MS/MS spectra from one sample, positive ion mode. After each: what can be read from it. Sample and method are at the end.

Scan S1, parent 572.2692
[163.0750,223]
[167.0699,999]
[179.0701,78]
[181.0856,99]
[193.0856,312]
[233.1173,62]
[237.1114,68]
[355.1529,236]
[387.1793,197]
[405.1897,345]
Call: Tentatively Ssioriside, COc1cc(CC(CO)C(COC2OCC(O)C(O)C2O)Cc2cc(OC)c(O)c(OC)c2)cc(OC)c1O or a related isomer (C27H38O12, [M+NH4]+). Class: Lignan glycosides. Confidence 0.69. It comes off at 4.5 min.
Peaks:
163.0750 C10H11O2+
167.0699 C9H11O3+
179.0701 C10H11O3+
181.0856 C10H13O3+
193.0856 C11H13O3+
233.1173 C14H17O3+
237.1114 C13H17O4+
405.1897 C22H29O7+
Candidates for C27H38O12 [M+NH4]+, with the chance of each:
Ssioriside, COc1cc(CC(CO)C(COC2OCC(O)C(O)C2O)Cc2cc(OC)c(O)c(OC)c2)cc(OC)c1O, p=0.69
not listed, p=0.31

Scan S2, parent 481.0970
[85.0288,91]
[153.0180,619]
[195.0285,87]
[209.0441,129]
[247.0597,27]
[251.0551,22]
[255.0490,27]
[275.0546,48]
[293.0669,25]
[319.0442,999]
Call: Tentatively 11-o-Galloylbergenin, COc1c(O)cc2c(c1O)C1OC(COC(=O)c3cc(O)c(O)c(O)c3)C(O)C(O)C1OC2=O or a related isomer (C21H20O13, [M+H]+). Confidence 0.66. It comes off at 3.8 min.
Peaks:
85.0288 C4H5O2+
153.0180 C7H5O4+
195.0285 C9H7O5+
209.0441 C10H9O5+
275.0546 C14H11O6+
319.0442 C15H11O8+
Candidates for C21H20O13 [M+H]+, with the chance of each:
11-o-Galloylbergenin, COc1c(O)cc2c(c1O)C1OC(COC(=O)c3cc(O)c(O)c(O)c3)C(O)C(O)C1OC2=O, p=0.29
O=C1C(=O)C(c2cc(O)c(O)c(OC3OC(CO)C(O)C(O)C3O)c2)Oc2cc(O)cc(O)c21, p=0.07
not listed, p=0.64

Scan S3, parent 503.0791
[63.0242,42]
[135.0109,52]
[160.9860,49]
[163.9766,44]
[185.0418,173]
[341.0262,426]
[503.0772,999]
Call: Likely formula C21H20O13 ([M+Na]+, ion C21H20NaO13+). Confidence 0.80. It comes off at 4.0 min.
Peaks:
185.0418 C6H10NaO5+
341.0262 C15H10NaO8+
503.0772 C21H20NaO13+ (precursor)
Candidates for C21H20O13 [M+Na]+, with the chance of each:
Myricetin-3-O-galactoside, O=c1c(OC2OC(CO)C(O)C(O)C2O)c(-c2cc(O)c(O)c(O)c2)oc2cc(O)cc(O)c12, p=0.38
Gossypin, O=c1c(O)c(-c2ccc(O)c(O)c2)oc2c(OC3OC(CO)C(O)C(O)C3O)c(O)cc(O)c12, p=0.04
not listed, p=0.58

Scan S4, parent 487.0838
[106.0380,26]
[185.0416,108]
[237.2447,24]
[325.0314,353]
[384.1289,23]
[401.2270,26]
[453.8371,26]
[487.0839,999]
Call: Tentatively Isoquercitroside, O=c1c(OC2OC(C(O)CO)C(O)C2O)c(-c2ccc(O)c(O)c2)oc2cc(O)cc(O)c12 or a related isomer (C21H20O12, [M+Na]+). Confidence 0.61. It comes off at 4.4 min.
Peaks:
185.0416 C6H10NaO5+
325.0314 C15H10NaO7+
487.0839 C21H20NaO12+ (precursor)
Candidates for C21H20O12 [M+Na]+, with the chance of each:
Isoquercitroside, O=c1c(OC2OC(C(O)CO)C(O)C2O)c(-c2ccc(O)c(O)c2)oc2cc(O)cc(O)c12, p=0.61
O=c1c(OC2OC(O)C(O)C(O)C2CO)c(-c2ccc(O)c(O)c2)oc2cc(O)cc(O)c12, p=0.04
not listed, p=0.35

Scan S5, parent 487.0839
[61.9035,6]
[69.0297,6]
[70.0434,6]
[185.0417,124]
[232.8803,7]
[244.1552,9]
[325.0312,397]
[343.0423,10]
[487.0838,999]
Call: Tentatively Hyperoside, O=c1c(OC2OC(CO)C(O)C(O)C2O)c(-c2ccc(O)c(O)c2)oc2cc(O)cc(O)c12 or a related isomer (C21H20O12, [M+Na]+). Class: Flavonoids. Confidence 0.63. It comes off at 4.3 min.
Peaks:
185.0417 C6H10NaO5+
325.0312 C15H10NaO7+
487.0838 C21H20NaO12+ (precursor)
Candidates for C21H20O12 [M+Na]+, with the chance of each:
Hyperoside, O=c1c(OC2OC(CO)C(O)C(O)C2O)c(-c2ccc(O)c(O)c2)oc2cc(O)cc(O)c12, p=0.63
Isoquercitroside, O=c1c(OC2OC(C(O)CO)C(O)C2O)c(-c2ccc(O)c(O)c2)oc2cc(O)cc(O)c12, p=0.08
not listed, p=0.29

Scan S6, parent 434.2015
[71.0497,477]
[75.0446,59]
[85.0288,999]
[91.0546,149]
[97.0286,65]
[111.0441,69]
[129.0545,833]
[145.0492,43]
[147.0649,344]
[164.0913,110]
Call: Tentatively CC1OC(OC2C(OCc3ccccc3)OC(CO)C(O)C2O)C(O)C(O)C1O or a related isomer (C19H28O10, [M+NH4]+). Class: Organooxygen compounds. Confidence 0.52. It comes off at 3.9 min.
Peaks:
71.0497 C4H7O+
75.0446 C3H7O2+
85.0288 C4H5O2+
91.0546 C7H7+
97.0286 C5H5O2+
111.0441 C6H7O2+
129.0545 C6H9O3+
145.0492 C6H9O4+
147.0649 C6H11O4+
164.0913 C6H14NO4+
Candidates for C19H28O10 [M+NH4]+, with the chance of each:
hydrangeifolin I, CC1OC(OCC2OC(OCc3ccccc3)C(O)C(O)C2O)C(O)C(O)C1O, p=0.15
CC1OC(OC2C(OCc3ccccc3)OC(CO)C(O)C2O)C(O)C(O)C1O, p=0.12
not listed, p=0.73

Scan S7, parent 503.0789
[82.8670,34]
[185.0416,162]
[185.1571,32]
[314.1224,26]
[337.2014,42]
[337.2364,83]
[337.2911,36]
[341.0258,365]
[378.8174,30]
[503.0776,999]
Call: Tentatively Gossypin, O=c1c(O)c(-c2ccc(O)c(O)c2)oc2c(OC3OC(CO)C(O)C(O)C3O)c(O)cc(O)c12 or a related isomer (C21H20O13, [M+Na]+). Class: Flavonoids. This scan alone may not settle the call. Confidence 0.66. It comes off at 3.9 min.
Peaks:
185.0416 C6H10NaO5+
341.0258 C15H10NaO8+
503.0776 C21H20NaO13+ (precursor)
Candidates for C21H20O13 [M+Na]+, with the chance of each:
Gossypin, O=c1c(O)c(-c2ccc(O)c(O)c2)oc2c(OC3OC(CO)C(O)C(O)C3O)c(O)cc(O)c12, p=0.66
Myricetin-3-O-galactoside, O=c1c(OC2OC(CO)C(O)C(O)C2O)c(-c2cc(O)c(O)c(O)c2)oc2cc(O)cc(O)c12, p=0.03
not listed, p=0.31

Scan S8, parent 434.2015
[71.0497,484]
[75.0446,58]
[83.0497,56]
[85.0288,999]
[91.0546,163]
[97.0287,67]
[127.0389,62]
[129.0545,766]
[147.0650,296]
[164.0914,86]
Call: Tentatively CC1OC(OC2C(OCc3ccccc3)OC(CO)C(O)C2O)C(O)C(O)C1O or a related isomer (C19H28O10, [M+NH4]+). Class: Organooxygen compounds. Confidence 0.52. It comes off at 3.9 min.
Peaks:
71.0497 C4H7O+
75.0446 C3H7O2+
83.0497 C5H7O+
85.0288 C4H5O2+
91.0546 C7H7+
97.0287 C5H5O2+
127.0389 C6H7O3+
129.0545 C6H9O3+
147.0650 C6H11O4+
164.0914 C6H14NO4+
Candidates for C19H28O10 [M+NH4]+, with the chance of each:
hydrangeifolin I, CC1OC(OCC2OC(OCc3ccccc3)C(O)C(O)C2O)C(O)C(O)C1O, p=0.15
CC1OC(OC2C(OCc3ccccc3)OC(CO)C(O)C2O)C(O)C(O)C1O, p=0.12
not listed, p=0.73

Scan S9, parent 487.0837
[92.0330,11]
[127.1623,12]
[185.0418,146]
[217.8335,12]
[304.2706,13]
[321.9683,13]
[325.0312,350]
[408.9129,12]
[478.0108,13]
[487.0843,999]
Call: Tentatively Isoquercitroside, O=c1c(OC2OC(C(O)CO)C(O)C2O)c(-c2ccc(O)c(O)c2)oc2cc(O)cc(O)c12 or a related isomer (C21H20O12, [M+Na]+). Confidence 0.53. It comes off at 4.4 min.
Peaks:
185.0418 C6H10NaO5+
325.0312 C15H10NaO7+
487.0843 C21H20NaO12+ (precursor)
Candidates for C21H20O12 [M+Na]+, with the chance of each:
Isoquercitroside, O=c1c(OC2OC(C(O)CO)C(O)C2O)c(-c2ccc(O)c(O)c2)oc2cc(O)cc(O)c12, p=0.53
O=c1c(OC2OC(O)C(O)C(O)C2CO)c(-c2ccc(O)c(O)c2)oc2cc(O)cc(O)c12, p=0.04
not listed, p=0.43

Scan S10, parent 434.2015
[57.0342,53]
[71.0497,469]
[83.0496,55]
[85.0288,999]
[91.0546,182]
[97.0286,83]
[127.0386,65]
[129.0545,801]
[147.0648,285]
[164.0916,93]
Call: Tentatively CC1OC(OC2C(OCc3ccccc3)OC(CO)C(O)C2O)C(O)C(O)C1O or a related isomer (C19H28O10, [M+NH4]+). Class: Organooxygen compounds. Confidence 0.52. It comes off at 3.9 min.
Peaks:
57.0342 C3H5O+
71.0497 C4H7O+
83.0496 C5H7O+
85.0288 C4H5O2+
91.0546 C7H7+
97.0286 C5H5O2+
127.0386 C6H7O3+
129.0545 C6H9O3+
147.0648 C6H11O4+
164.0916 C6H14NO4+
Candidates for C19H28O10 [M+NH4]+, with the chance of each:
hydrangeifolin I, CC1OC(OCC2OC(OCc3ccccc3)C(O)C(O)C2O)C(O)C(O)C1O, p=0.15
CC1OC(OC2C(OCc3ccccc3)OC(CO)C(O)C2O)C(O)C(O)C1O, p=0.12
not listed, p=0.73

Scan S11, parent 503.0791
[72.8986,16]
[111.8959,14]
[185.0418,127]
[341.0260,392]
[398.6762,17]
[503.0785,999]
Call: Likely formula C21H20O13 ([M+Na]+, ion C21H20NaO13+). Confidence 0.78. It comes off at 3.9 min.
Peaks:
185.0418 C6H10NaO5+
341.0260 C15H10NaO8+
503.0785 C21H20NaO13+ (precursor)
Candidates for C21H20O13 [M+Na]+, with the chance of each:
Myricetin-3-O-galactoside, O=c1c(OC2OC(CO)C(O)C(O)C2O)c(-c2cc(O)c(O)c(O)c2)oc2cc(O)cc(O)c12, p=0.48
not listed, p=0.52

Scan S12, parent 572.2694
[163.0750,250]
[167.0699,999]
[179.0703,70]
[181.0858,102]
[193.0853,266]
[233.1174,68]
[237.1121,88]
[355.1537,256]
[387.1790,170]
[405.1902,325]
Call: Tentatively Ssioriside, COc1cc(CC(CO)C(COC2OCC(O)C(O)C2O)Cc2cc(OC)c(O)c(OC)c2)cc(OC)c1O or a related isomer (C27H38O12, [M+NH4]+). Class: Lignan glycosides. Confidence 0.67. It comes off at 4.5 min.
Peaks:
163.0750 C10H11O2+
167.0699 C9H11O3+
179.0703 C10H11O3+
181.0858 C10H13O3+
193.0853 C11H13O3+
233.1174 C14H17O3+
237.1121 C13H17O4+
405.1902 C22H29O7+
Candidates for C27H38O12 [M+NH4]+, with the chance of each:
Ssioriside, COc1cc(CC(CO)C(COC2OCC(O)C(O)C2O)Cc2cc(OC)c(O)c(OC)c2)cc(OC)c1O, p=0.67
not listed, p=0.33

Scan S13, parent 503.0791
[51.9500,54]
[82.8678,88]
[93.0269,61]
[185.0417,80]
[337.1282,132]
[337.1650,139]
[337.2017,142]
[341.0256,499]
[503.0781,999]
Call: Ion formula C21H20NaO13+; adduct and structure open. This scan alone may not settle the call. It comes off at 3.8 min.

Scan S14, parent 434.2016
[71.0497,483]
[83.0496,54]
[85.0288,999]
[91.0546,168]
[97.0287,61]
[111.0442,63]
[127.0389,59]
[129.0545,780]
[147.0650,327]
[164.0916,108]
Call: Tentatively CC1OC(OC2C(OCc3ccccc3)OC(CO)C(O)C2O)C(O)C(O)C1O or a related isomer (C19H28O10, [M+NH4]+). Class: Organooxygen compounds. Confidence 0.52. It comes off at 3.9 min.
Peaks:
71.0497 C4H7O+
83.0496 C5H7O+
85.0288 C4H5O2+
91.0546 C7H7+
97.0287 C5H5O2+
111.0442 C6H7O2+
127.0389 C6H7O3+
129.0545 C6H9O3+
147.0650 C6H11O4+
164.0916 C6H14NO4+
Candidates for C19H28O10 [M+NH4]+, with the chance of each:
hydrangeifolin I, CC1OC(OCC2OC(OCc3ccccc3)C(O)C(O)C2O)C(O)C(O)C1O, p=0.15
CC1OC(OC2C(OCc3ccccc3)OC(CO)C(O)C2O)C(O)C(O)C1O, p=0.12
not listed, p=0.73

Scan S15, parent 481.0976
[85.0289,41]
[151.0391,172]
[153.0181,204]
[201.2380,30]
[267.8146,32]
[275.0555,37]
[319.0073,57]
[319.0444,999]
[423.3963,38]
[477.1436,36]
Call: Tentatively 11-o-Galloylbergenin, COc1c(O)cc2c(c1O)C1OC(COC(=O)c3cc(O)c(O)c(O)c3)C(O)C(O)C1OC2=O or a related isomer (C21H20O13, [M+H]+). Confidence 0.63. It comes off at 4.1 min.
Peaks:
85.0289 C4H5O2+
151.0391 C8H7O3+
153.0181 C7H5O4+
319.0444 C15H11O8+
Candidates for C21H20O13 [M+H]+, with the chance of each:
11-o-Galloylbergenin, COc1c(O)cc2c(c1O)C1OC(COC(=O)c3cc(O)c(O)c(O)c3)C(O)C(O)C1OC2=O, p=0.28
O=C1C(=O)C(c2cc(O)c(O)c(OC3OC(CO)C(O)C(O)C3O)c2)Oc2cc(O)cc(O)c21, p=0.07
not listed, p=0.65

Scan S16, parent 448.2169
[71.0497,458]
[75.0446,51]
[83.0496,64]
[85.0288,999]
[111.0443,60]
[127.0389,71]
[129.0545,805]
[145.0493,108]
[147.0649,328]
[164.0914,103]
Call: Tentatively CC1OC(OC2C(O)C(CO)OC(OCCc3ccccc3)C2O)C(O)C(O)C1O or a related isomer (C20H30O10, [M+NH4]+). Class: Organooxygen compounds. Confidence 0.52. It comes off at 4.2 min.
Peaks:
71.0497 C4H7O+
75.0446 C3H7O2+
83.0496 C5H7O+
85.0288 C4H5O2+
111.0443 C6H7O2+
127.0389 C6H7O3+
129.0545 C6H9O3+
145.0493 C6H9O4+
147.0649 C6H11O4+
164.0914 C6H14NO4+
Candidates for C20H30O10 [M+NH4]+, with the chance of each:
2-Phenylethyl D-rutinoside, CC1OC(OCC2OC(OCCc3ccccc3)C(O)C(O)C2O)C(O)C(O)C1O, p=0.30
CC1OC(OC2C(O)C(CO)OC(OCCc3ccccc3)C2O)C(O)C(O)C1O, p=0.05
CC1OC(OC2C(OCCc3ccccc3)OC(CO)C(O)C2O)C(O)C(O)C1O, p=0.04
not listed, p=0.61

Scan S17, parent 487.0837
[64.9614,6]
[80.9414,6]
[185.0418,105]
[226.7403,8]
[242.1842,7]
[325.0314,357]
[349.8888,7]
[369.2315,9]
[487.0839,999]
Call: Tentatively Isoquercitroside, O=c1c(OC2OC(C(O)CO)C(O)C2O)c(-c2ccc(O)c(O)c2)oc2cc(O)cc(O)c12 or a related isomer (C21H20O12, [M+Na]+). Confidence 0.61. It comes off at 4.3 min.
Peaks:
185.0418 C6H10NaO5+
325.0314 C15H10NaO7+
487.0839 C21H20NaO12+ (precursor)
Candidates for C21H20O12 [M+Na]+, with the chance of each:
Isoquercitroside, O=c1c(OC2OC(C(O)CO)C(O)C2O)c(-c2ccc(O)c(O)c2)oc2cc(O)cc(O)c12, p=0.61
O=c1c(O)c(-c2ccc(O)c(O)c2)oc2cc(O)cc(OC3OC(CO)C(O)C(O)C3O)c12, p=0.08
O=c1c(OC2OC(O)C(O)C(O)C2CO)c(-c2ccc(O)c(O)c2)oc2cc(O)cc(O)c12, p=0.06
not listed, p=0.25

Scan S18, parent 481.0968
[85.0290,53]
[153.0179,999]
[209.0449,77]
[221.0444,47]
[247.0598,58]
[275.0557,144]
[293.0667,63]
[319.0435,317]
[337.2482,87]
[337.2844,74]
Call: Tentatively 11-o-Galloylbergenin, COc1c(O)cc2c(c1O)C1OC(COC(=O)c3cc(O)c(O)c(O)c3)C(O)C(O)C1OC2=O or a related isomer (C21H20O13, [M+H]+). Confidence 0.64. It comes off at 4.3 min.
Peaks:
85.0290 C4H5O2+
153.0179 C7H5O4+
209.0449 C10H9O5+
221.0444 C11H9O5+
247.0598 C13H11O5+
275.0557 C14H11O6+
293.0667 C14H13O7+
319.0435 C15H11O8+
Candidates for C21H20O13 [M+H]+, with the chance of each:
11-o-Galloylbergenin, COc1c(O)cc2c(c1O)C1OC(COC(=O)c3cc(O)c(O)c(O)c3)C(O)C(O)C1OC2=O, p=0.28
O=C1C(=O)C(c2cc(O)c(O)c(OC3OC(CO)C(O)C(O)C3O)c2)Oc2cc(O)cc(O)c21, p=0.07
not listed, p=0.65

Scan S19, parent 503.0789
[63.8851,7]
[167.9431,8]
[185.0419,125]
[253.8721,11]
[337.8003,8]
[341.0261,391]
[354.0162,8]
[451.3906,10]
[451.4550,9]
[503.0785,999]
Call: Tentatively Myricetin-3-O-galactoside, O=c1c(OC2OC(CO)C(O)C(O)C2O)c(-c2cc(O)c(O)c(O)c2)oc2cc(O)cc(O)c12 or a related isomer (C21H20O13, [M+Na]+). Confidence 0.53. It comes off at 3.9 min.
Peaks:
185.0419 C6H10NaO5+
341.0261 C15H10NaO8+
503.0785 C21H20NaO13+ (precursor)
Candidates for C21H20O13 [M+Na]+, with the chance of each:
Myricetin-3-O-galactoside, O=c1c(OC2OC(CO)C(O)C(O)C2O)c(-c2cc(O)c(O)c(O)c2)oc2cc(O)cc(O)c12, p=0.53
not listed, p=0.47

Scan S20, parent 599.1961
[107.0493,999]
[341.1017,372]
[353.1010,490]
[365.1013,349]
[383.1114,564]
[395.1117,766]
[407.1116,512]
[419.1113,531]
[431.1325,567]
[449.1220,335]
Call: [M+H]+ of C27H34O15, probably Phloretin + C-Hex, C-Hex, O=C(CCc1ccc(O)cc1)c1c(O)c(C2OC(CO)C(O)C(O)C2O)c(O)c(C2OC(CO)C(O)C(O)C2O)c1O. Class: Linear 1,3-diarylpropanoids. Confidence 0.75. It comes off at 4.4 min.
Peaks:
107.0493 C7H7O+ hydroxybenzyl
341.1017 C19H17O6+
419.1113 C24H19O7+
431.1325 C22H23O9+
449.1220 C25H21O8+
Candidates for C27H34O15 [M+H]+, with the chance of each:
Phloretin + C-Hex, C-Hex, O=C(CCc1ccc(O)cc1)c1c(O)c(C2OC(CO)C(O)C(O)C2O)c(O)c(C2OC(CO)C(O)C(O)C2O)c1O, p=0.75
O=C(CCc1cc(C2OC(CO)C(O)C(O)C2O)c(O)c(C2OC(CO)C(O)C(O)C2O)c1)c1c(O)cc(O)cc1O, p=0.04
not listed, p=0.21

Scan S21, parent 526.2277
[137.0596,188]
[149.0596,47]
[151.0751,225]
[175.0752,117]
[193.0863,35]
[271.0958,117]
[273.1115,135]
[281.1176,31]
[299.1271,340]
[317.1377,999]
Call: Tentatively 4,7'-Epoxy-3'-methoxy-4',5,9,9'-lignanetetrol 9'-glucoside, COc1cc(C2Oc3c(O)cc(CCCO)cc3C2COC2OC(CO)C(O)C(O)C2O)ccc1O or a related isomer (C25H32O11, [M+NH4]+). Class: 2-arylbenzofuran flavonoids. Confidence 0.52. It comes off at 4.0 min.
Peaks:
137.0596 C8H9O2+
149.0596 C9H9O2+
151.0751 C9H11O2+
175.0752 C11H11O2+
271.0958 C16H15O4+
273.1115 C16H17O4+
299.1271 C18H19O4+
317.1377 C18H21O5+
Candidates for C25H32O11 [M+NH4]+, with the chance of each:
4,7'-Epoxy-3'-methoxy-4',5,9,9'-lignanetetrol 9'-glucoside, COc1cc(C2Oc3c(O)cc(CCCO)cc3C2COC2OC(CO)C(O)C(O)C2O)ccc1O, p=0.28
Massonianoside D, COc1cc(C2Oc3c(O)cc(CCCO)cc3C2CO)ccc1OC1OC(CO)C(O)C(O)C1O, p=0.04
not listed, p=0.68

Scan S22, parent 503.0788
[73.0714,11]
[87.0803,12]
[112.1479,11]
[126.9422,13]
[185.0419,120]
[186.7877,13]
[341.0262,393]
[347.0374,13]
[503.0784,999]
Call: Likely Gossypin, O=c1c(O)c(-c2ccc(O)c(O)c2)oc2c(OC3OC(CO)C(O)C(O)C3O)c(O)cc(O)c12 or a close isomer (C21H20O13, [M+Na]+). Class: Flavonoids. Confidence 0.71. It comes off at 3.9 min.
Peaks:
185.0419 C6H10NaO5+
341.0262 C15H10NaO8+
503.0784 C21H20NaO13+ (precursor)
Candidates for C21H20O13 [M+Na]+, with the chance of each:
Gossypin, O=c1c(O)c(-c2ccc(O)c(O)c2)oc2c(OC3OC(CO)C(O)C(O)C3O)c(O)cc(O)c12, p=0.71
Myricetin-3-O-galactoside, O=c1c(OC2OC(CO)C(O)C(O)C2O)c(-c2cc(O)c(O)c(O)c2)oc2cc(O)cc(O)c12, p=0.04
not listed, p=0.25

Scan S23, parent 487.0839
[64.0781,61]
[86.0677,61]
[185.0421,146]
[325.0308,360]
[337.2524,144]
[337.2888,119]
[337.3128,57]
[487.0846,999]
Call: Tentatively Hyperoside, O=c1c(OC2OC(CO)C(O)C(O)C2O)c(-c2ccc(O)c(O)c2)oc2cc(O)cc(O)c12 or a related isomer (C21H20O12, [M+Na]+). Confidence 0.69. It comes off at 4.4 min.
Peaks:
185.0421 C6H10NaO5+
325.0308 C15H10NaO7+
487.0846 C21H20NaO12+ (precursor)
Candidates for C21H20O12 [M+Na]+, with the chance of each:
Hyperoside, O=c1c(OC2OC(CO)C(O)C(O)C2O)c(-c2ccc(O)c(O)c2)oc2cc(O)cc(O)c12, p=0.35
Isoquercitroside, O=c1c(OC2OC(C(O)CO)C(O)C2O)c(-c2ccc(O)c(O)c2)oc2cc(O)cc(O)c12, p=0.05
O=c1c(OC2OC(O)C(O)C(O)C2CO)c(-c2ccc(O)c(O)c2)oc2cc(O)cc(O)c12, p=0.04
not listed, p=0.56

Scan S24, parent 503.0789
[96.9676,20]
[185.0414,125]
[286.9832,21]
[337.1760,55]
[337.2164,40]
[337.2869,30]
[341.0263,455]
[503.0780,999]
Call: Tentatively Myricetin-3-O-galactoside, O=c1c(OC2OC(CO)C(O)C(O)C2O)c(-c2cc(O)c(O)c(O)c2)oc2cc(O)cc(O)c12 or a related isomer (C21H20O13, [M+Na]+). Confidence 0.64. It comes off at 3.9 min.
Peaks:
185.0414 C6H10NaO5+
341.0263 C15H10NaO8+
503.0780 C21H20NaO13+ (precursor)
Candidates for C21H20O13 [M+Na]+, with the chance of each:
Gossypin, O=c1c(O)c(-c2ccc(O)c(O)c2)oc2c(OC3OC(CO)C(O)C(O)C3O)c(O)cc(O)c12, p=0.17
Myricetin-3-O-galactoside, O=c1c(OC2OC(CO)C(O)C(O)C2O)c(-c2cc(O)c(O)c(O)c2)oc2cc(O)cc(O)c12, p=0.10
Quercetagitrin, O=c1c(O)c(-c2ccc(O)c(O)c2)oc2cc(OC3OC(CO)C(O)C(O)C3O)c(O)c(O)c12, p=0.04
not listed, p=0.69

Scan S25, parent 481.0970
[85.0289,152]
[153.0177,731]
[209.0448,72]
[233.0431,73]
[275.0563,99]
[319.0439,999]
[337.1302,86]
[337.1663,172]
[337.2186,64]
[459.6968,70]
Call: Tentatively 11-o-Galloylbergenin, COc1c(O)cc2c(c1O)C1OC(COC(=O)c3cc(O)c(O)c(O)c3)C(O)C(O)C1OC2=O or a related isomer (C21H20O13, [M+H]+). Confidence 0.64. It comes off at 4.3 min.
Peaks:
85.0289 C4H5O2+
153.0177 C7H5O4+
209.0448 C10H9O5+
275.0563 C14H11O6+
319.0439 C15H11O8+
Candidates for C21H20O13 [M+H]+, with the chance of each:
11-o-Galloylbergenin, COc1c(O)cc2c(c1O)C1OC(COC(=O)c3cc(O)c(O)c(O)c3)C(O)C(O)C1OC2=O, p=0.28
O=C1C(=O)C(c2cc(O)c(O)c(OC3OC(CO)C(O)C(O)C3O)c2)Oc2cc(O)cc(O)c21, p=0.07
not listed, p=0.65

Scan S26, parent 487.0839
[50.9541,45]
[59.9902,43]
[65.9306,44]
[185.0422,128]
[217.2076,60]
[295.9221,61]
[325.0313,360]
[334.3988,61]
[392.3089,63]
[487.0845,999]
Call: Tentatively Isoquercitroside, O=c1c(OC2OC(C(O)CO)C(O)C2O)c(-c2ccc(O)c(O)c2)oc2cc(O)cc(O)c12 or a related isomer (C21H20O12, [M+Na]+). Class: Flavonoids. Confidence 0.53. It comes off at 4.1 min.
Peaks:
185.0422 C6H10NaO5+
325.0313 C15H10NaO7+
487.0845 C21H20NaO12+ (precursor)
Candidates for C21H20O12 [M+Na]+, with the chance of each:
Isoquercitroside, O=c1c(OC2OC(C(O)CO)C(O)C2O)c(-c2ccc(O)c(O)c2)oc2cc(O)cc(O)c12, p=0.53
O=c1c(O)c(-c2ccc(O)c(O)c2)oc2cc(O)cc(OC3OC(CO)C(O)C(O)C3O)c12, p=0.05
O=c1c(OC2OC(O)C(O)C(O)C2CO)c(-c2ccc(O)c(O)c2)oc2cc(O)cc(O)c12, p=0.04
not listed, p=0.38

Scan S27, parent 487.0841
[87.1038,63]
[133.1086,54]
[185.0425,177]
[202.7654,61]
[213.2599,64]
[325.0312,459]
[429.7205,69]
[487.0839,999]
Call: Tentatively Isoquercitroside, O=c1c(OC2OC(C(O)CO)C(O)C2O)c(-c2ccc(O)c(O)c2)oc2cc(O)cc(O)c12 or a related isomer (C21H20O12, [M+Na]+). Class: Flavonoids. Confidence 0.57. It comes off at 4.2 min.
Peaks:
185.0425 C6H10NaO5+
325.0312 C15H10NaO7+
487.0839 C21H20NaO12+ (precursor)
Candidates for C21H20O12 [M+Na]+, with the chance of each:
Isoquercitroside, O=c1c(OC2OC(C(O)CO)C(O)C2O)c(-c2ccc(O)c(O)c2)oc2cc(O)cc(O)c12, p=0.57
O=c1c(OC2OC(O)C(O)C(O)C2CO)c(-c2ccc(O)c(O)c2)oc2cc(O)cc(O)c12, p=0.04
not listed, p=0.39

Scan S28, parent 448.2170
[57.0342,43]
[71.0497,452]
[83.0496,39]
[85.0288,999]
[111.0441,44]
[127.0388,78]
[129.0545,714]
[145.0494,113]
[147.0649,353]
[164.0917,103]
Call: Tentatively CC1OC(OC2C(O)C(CO)OC(OCCc3ccccc3)C2O)C(O)C(O)C1O or a related isomer (C20H30O10, [M+NH4]+). Class: Organooxygen compounds. Confidence 0.52. It comes off at 4.3 min.
Peaks:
57.0342 C3H5O+
71.0497 C4H7O+
85.0288 C4H5O2+
111.0441 C6H7O2+
127.0388 C6H7O3+
129.0545 C6H9O3+
145.0494 C6H9O4+
147.0649 C6H11O4+
164.0917 C6H14NO4+
Candidates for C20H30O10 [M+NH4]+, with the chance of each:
2-Phenylethyl D-rutinoside, CC1OC(OCC2OC(OCCc3ccccc3)C(O)C(O)C2O)C(O)C(O)C1O, p=0.30
CC1OC(OC2C(O)C(CO)OC(OCCc3ccccc3)C2O)C(O)C(O)C1O, p=0.05
CC1OC(OC2C(OCCc3ccccc3)OC(CO)C(O)C2O)C(O)C(O)C1O, p=0.04
not listed, p=0.61

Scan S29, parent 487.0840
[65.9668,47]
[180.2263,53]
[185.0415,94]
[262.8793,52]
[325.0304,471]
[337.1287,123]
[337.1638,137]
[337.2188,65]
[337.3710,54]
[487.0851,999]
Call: Ion formula C21H20NaO12+; adduct and structure open. It comes off at 4.1 min.

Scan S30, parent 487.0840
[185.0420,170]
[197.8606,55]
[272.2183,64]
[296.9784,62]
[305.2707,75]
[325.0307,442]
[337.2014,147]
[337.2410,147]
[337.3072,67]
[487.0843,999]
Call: Likely formula C21H20O12 ([M+Na]+, ion C21H20NaO12+). It comes off at 4.1 min.

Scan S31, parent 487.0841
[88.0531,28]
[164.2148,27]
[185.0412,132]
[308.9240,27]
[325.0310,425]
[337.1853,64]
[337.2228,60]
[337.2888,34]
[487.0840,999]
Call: Tentatively Isoquercitroside, O=c1c(OC2OC(C(O)CO)C(O)C2O)c(-c2ccc(O)c(O)c2)oc2cc(O)cc(O)c12 or a related isomer (C21H20O12, [M+Na]+). Confidence 0.58. It comes off at 4.3 min.
Peaks:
325.0310 C15H10NaO7+
487.0840 C21H20NaO12+ (precursor)
Candidates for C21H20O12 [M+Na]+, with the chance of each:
Isoquercitroside, O=c1c(OC2OC(C(O)CO)C(O)C2O)c(-c2ccc(O)c(O)c2)oc2cc(O)cc(O)c12, p=0.58
O=c1c(O)c(-c2ccc(O)c(O)c2)oc2cc(O)cc(OC3OC(CO)C(O)C(O)C3O)c12, p=0.05
O=c1c(OC2OC(O)C(O)C(O)C2CO)c(-c2ccc(O)c(O)c2)oc2cc(O)cc(O)c12, p=0.04
not listed, p=0.33

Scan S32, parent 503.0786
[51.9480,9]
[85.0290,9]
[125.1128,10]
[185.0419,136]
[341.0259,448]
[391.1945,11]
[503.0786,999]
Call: Tentatively Myricetin-3-O-galactoside, O=c1c(OC2OC(CO)C(O)C(O)C2O)c(-c2cc(O)c(O)c(O)c2)oc2cc(O)cc(O)c12 or a related isomer (C21H20O13, [M+Na]+). Confidence 0.53. It comes off at 3.9 min.
Peaks:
185.0419 C6H10NaO5+
341.0259 C15H10NaO8+
503.0786 C21H20NaO13+ (precursor)
Candidates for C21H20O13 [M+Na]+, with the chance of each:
Myricetin-3-O-galactoside, O=c1c(OC2OC(CO)C(O)C(O)C2O)c(-c2cc(O)c(O)c(O)c2)oc2cc(O)cc(O)c12, p=0.53
not listed, p=0.47

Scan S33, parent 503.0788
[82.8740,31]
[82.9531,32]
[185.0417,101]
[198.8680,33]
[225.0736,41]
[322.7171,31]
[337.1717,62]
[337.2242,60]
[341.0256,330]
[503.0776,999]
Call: Likely formula C21H20O13 ([M+Na]+, ion C21H20NaO13+). This scan alone may not settle the call. Confidence 0.89. It comes off at 3.8 min.
Peaks:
185.0417 C6H10NaO5+
225.0736 C9H14NaO5+
341.0256 C15H10NaO8+
503.0776 C21H20NaO13+ (precursor)
Candidates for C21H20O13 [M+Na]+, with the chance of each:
Gossypin, O=c1c(O)c(-c2ccc(O)c(O)c2)oc2c(OC3OC(CO)C(O)C(O)C3O)c(O)cc(O)c12, p=0.13
Myricetin-3-O-galactoside, O=c1c(OC2OC(CO)C(O)C(O)C2O)c(-c2cc(O)c(O)c(O)c2)oc2cc(O)cc(O)c12, p=0.11
Quercetagitrin, O=c1c(O)c(-c2ccc(O)c(O)c2)oc2cc(OC3OC(CO)C(O)C(O)C3O)c(O)c(O)c12, p=0.05
not listed, p=0.71

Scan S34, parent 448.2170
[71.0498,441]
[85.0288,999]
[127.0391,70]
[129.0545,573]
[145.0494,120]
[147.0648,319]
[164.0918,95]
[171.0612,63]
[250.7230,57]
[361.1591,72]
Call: Tentatively CC1OC(OC2C(O)C(CO)OC(OCCc3ccccc3)C2O)C(O)C(O)C1O or a related isomer (C20H30O10, [M+NH4]+). Class: Organooxygen compounds. Confidence 0.52. It comes off at 4.3 min.
Peaks:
71.0498 C4H7O+
85.0288 C4H5O2+
127.0391 C6H7O3+
129.0545 C6H9O3+
145.0494 C6H9O4+
147.0648 C6H11O4+
164.0918 C6H14NO4+
Candidates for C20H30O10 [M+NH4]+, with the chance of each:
2-Phenylethyl D-rutinoside, CC1OC(OCC2OC(OCCc3ccccc3)C(O)C(O)C2O)C(O)C(O)C1O, p=0.30
CC1OC(OC2C(O)C(CO)OC(OCCc3ccccc3)C2O)C(O)C(O)C1O, p=0.05
CC1OC(OC2C(OCCc3ccccc3)OC(CO)C(O)C2O)C(O)C(O)C1O, p=0.04
not listed, p=0.61

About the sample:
Source: Saxifraga stolonifera
Mass spectrometer: Orbitrap Fusion
Setting: botanical garden, adult live plants
Material: stem
Project: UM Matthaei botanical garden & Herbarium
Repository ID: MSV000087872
